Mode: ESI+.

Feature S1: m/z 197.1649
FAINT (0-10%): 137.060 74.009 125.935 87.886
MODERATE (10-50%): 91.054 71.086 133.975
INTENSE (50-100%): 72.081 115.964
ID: Ion formula probably C11H21N2O+. Confidence 0.62. Elutes at 237 s.
Annotated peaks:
  m/z 71.086 C5H11+
  m/z 72.081 C4H10N+
  m/z 91.054 C7H7+

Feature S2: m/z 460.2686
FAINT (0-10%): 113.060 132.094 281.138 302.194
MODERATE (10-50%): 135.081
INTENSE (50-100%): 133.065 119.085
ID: Likely formula C26H34O6 ([M+NH4]+, ion C26H38NO6+). Confidence 0.81. Elutes at 352 s.
Annotated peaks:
  m/z 113.060 C6H9O2+
  m/z 119.085 C9H11+
  m/z 133.065 C9H9O+
  m/z 135.081 C9H11O+
  m/z 281.138 C15H21O5+

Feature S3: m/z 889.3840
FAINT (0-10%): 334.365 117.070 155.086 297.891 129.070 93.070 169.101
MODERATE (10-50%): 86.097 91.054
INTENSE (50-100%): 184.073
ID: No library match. No confident formula. By mass alone: 169.101 C13H13+, 155.086 C12H11+, 129.070 C10H9+, 117.070 C9H9+, 93.070 C7H9+, 91.054 C7H7+, 86.097 C5H12N+. Elutes at 399 s.

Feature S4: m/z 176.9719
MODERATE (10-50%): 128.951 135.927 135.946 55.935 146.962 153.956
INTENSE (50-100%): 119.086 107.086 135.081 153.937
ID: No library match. No confident formula. Precursor loses CH2O to 146.962. Elutes at 331 s.

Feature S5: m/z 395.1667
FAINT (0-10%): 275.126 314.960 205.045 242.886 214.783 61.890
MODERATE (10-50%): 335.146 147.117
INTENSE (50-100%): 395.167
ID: Ion formula probably C18H28NaO8+. A better scan would help confirm this. Confidence 0.87. Elutes at 273 s.
Annotated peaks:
  m/z 147.117 C11H15+
  m/z 275.126 C14H20NaO4+
  m/z 335.146 C16H24NaO6+ loss of C2H4O2
  m/z 395.167 C18H28NaO8+ precursor

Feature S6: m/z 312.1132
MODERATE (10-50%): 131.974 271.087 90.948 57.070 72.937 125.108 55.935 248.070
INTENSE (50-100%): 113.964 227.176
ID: Reads as iron adduct ion (FeC13H24N2O3+). A better scan would help confirm this. Confidence 0.77. Elutes at 325 s.

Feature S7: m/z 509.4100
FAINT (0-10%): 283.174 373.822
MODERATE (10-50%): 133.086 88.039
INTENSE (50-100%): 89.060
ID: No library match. No confident formula. By mass alone: 133.086 C6H13O3+, 89.060 C4H9O2+, 88.039 C3H6NO2+. Elutes at 441 s.

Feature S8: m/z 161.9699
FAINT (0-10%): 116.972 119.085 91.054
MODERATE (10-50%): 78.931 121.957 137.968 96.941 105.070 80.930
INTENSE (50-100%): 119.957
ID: Reads as inorganic or metal-containing ion. Confidence 0.80. Elutes at 314 s.

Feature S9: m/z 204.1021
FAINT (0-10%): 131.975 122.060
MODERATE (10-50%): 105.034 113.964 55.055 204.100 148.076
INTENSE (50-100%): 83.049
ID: Tentatively N-[(E)-2-methylbut-2-enoyl]benzamide, CC=C(C)C(=O)NC(=O)c1ccccc1 (C12H13NO2, [M+H]+). Confidence 0.68. Elutes at 363 s.
Annotated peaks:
  m/z 55.055 C4H7+
  m/z 83.049 C5H7O+
  m/z 105.034 C7H5O+ loss of C5H9NO
  m/z 122.060 C7H8NO+ loss of C5H6O
  m/z 148.076 C9H10NO+ loss of C3H4O
  m/z 204.100 C12H14NO2+ precursor
Chance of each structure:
  N-[(E)-2-methylbut-2-enoyl]benzamide, CC=C(C)C(=O)NC(=O)c1ccccc1 as [M+H]+ (0.68)
  3-benzamido-2-methylbutanoic acid, CC(NC(=O)c1ccccc1)C(C)C(=O)O as [M+H-H2O]+ (0.07)
  N-(3-methylbut-2-enoyl)benzamide, CC(C)=CC(=O)NC(=O)c1ccccc1 as [M+H]+ (0.07)
  not listed (0.18)

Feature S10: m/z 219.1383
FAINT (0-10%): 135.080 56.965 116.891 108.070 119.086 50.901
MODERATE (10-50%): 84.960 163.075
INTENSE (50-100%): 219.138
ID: Ion formula C14H19O2+; adduct and structure open. A better scan would help confirm this. Elutes at 298 s.

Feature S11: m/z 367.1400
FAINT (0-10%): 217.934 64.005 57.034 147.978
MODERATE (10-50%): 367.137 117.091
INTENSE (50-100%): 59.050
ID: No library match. No confident formula. By mass alone: 117.091 C6H13O2+, 59.050 C3H7O+. Elutes at 229 s.

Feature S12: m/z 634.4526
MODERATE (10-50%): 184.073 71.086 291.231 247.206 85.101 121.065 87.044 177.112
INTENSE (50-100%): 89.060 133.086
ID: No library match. No confident formula. By mass alone: 133.086 C6H13O3+, 121.065 C8H9O+, 89.060 C4H9O2+, 87.044 C4H7O2+, 85.101 C6H13+, 71.086 C5H11+. Elutes at 411 s.

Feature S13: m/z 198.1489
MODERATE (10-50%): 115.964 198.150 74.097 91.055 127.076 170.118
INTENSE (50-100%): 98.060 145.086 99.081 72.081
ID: Likely formula C11H19NO2 ([M+H]+, ion C11H20NO2+). Confidence 0.78. Elutes at 221 s.
Annotated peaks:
  m/z 72.081 C4H10N+
  m/z 74.097 C4H12N+
  m/z 91.055 C7H7+
  m/z 98.060 C5H8NO+
  m/z 99.081 C6H11O+ loss of C5H9NO
  m/z 127.076 C7H11O2+ loss of C4H9N
  m/z 170.118 C9H16NO2+ loss of C2H4
  m/z 198.150 C11H20NO2+ precursor
Chance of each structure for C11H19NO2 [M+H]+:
  1-pyrrolidin-1-ylheptane-1,6-dione, CC(=O)CCCCC(=O)N1CCCC1 (0.31)
  not listed (0.69)

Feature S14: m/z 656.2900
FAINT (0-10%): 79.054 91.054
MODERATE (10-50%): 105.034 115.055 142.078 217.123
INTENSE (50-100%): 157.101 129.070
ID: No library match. Formula candidates: C31H46NO14+ 0.18. By mass alone: 157.101 C12H13+, 129.070 C10H9+, 115.055 C9H7+, 91.054 C7H7+, 79.054 C6H7+. Elutes at 354 s.

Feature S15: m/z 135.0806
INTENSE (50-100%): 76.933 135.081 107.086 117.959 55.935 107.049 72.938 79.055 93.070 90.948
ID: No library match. No confident formula. Precursor loses CO to 107.086, C2H4 to 107.049, C2H2O to 93.070. By mass alone: 107.086 C8H11+, 107.049 C7H7O+, 93.070 C7H9+, 79.055 C6H7+. Elutes at 250 s.

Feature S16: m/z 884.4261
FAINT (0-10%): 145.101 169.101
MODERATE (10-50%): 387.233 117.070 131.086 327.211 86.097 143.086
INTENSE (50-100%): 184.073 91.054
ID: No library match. No confident formula. By mass alone: 169.101 C13H13+, 145.101 C11H13+, 143.086 C11H11+, 131.086 C10H11+, 117.070 C9H9+, 91.054 C7H7+, 86.097 C5H12N+. Elutes at 398 s.

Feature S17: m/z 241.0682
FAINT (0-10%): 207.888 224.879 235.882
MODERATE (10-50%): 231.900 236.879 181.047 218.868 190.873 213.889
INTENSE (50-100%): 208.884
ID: Ion formula C9H14NaO6+; adduct and structure open. Some main peaks are unassigned, so the spectrum may be mixed. Elutes at 296 s.

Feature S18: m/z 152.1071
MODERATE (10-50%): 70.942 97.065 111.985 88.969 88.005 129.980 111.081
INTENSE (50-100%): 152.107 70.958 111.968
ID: Ion formula C9H14NO+; adduct and structure open. This ion alone may not settle the call. Some main peaks are unassigned, so the spectrum may be mixed. Elutes at 236 s.

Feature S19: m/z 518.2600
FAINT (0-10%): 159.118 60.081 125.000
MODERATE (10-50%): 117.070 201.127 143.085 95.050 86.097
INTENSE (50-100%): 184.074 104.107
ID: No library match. No confident formula. By mass alone: 143.085 C11H11+, 117.070 C9H9+, 104.107 C5H14NO+, 95.050 C6H7O+, 86.097 C5H12N+, 60.081 C3H10N+. Elutes at 284 s.

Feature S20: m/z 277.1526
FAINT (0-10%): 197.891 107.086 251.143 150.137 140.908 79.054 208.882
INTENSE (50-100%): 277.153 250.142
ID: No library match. No confident formula. Precursor loses HCN to 250.142. By mass alone: 107.086 C8H11+. Elutes at 252 s.

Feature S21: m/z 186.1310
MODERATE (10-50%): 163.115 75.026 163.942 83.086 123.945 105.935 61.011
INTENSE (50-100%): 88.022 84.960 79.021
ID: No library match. No confident formula. By mass alone: 83.086 C6H11+. Elutes at 227 s.

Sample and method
Sample origin: Mus musculus
Mass spectrometer: Q Exactive
Study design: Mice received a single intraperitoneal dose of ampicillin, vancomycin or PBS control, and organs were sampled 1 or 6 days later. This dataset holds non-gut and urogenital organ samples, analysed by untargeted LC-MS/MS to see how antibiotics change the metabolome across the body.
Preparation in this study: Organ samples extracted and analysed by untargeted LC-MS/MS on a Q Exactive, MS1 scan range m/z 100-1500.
Sample metadata: sex: female; material: heart
Study: ABX 3D Mouse Plates 22-28
Repository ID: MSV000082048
